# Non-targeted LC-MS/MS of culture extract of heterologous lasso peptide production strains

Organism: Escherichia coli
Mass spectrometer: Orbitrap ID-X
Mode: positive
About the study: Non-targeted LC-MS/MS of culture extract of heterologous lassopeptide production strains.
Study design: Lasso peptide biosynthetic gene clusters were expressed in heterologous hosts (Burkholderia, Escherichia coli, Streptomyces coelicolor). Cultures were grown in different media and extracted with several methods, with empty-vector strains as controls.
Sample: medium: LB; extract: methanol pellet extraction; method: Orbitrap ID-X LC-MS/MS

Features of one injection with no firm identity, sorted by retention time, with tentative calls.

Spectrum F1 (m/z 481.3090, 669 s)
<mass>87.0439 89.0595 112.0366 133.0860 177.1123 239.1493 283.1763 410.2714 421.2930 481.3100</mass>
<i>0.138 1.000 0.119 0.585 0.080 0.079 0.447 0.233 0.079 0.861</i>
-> Fragments with one fitting formula: 133.0860 C6H13O3+, 89.0595 C4H9O2+, 87.0439 C4H7O2+. No formula scored well. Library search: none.

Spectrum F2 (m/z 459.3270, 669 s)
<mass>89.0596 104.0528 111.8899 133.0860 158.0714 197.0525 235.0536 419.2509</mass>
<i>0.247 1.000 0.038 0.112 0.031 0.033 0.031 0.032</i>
<assignment>"" "C4H10NS+" "" "" "" "" "" ""</assignment>
-> Tentative composition C24H47N2O4S+.

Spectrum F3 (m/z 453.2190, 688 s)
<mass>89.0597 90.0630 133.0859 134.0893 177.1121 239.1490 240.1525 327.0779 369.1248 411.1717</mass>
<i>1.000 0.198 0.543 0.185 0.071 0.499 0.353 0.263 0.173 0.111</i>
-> Composition C27H34O4P+; not identified further.
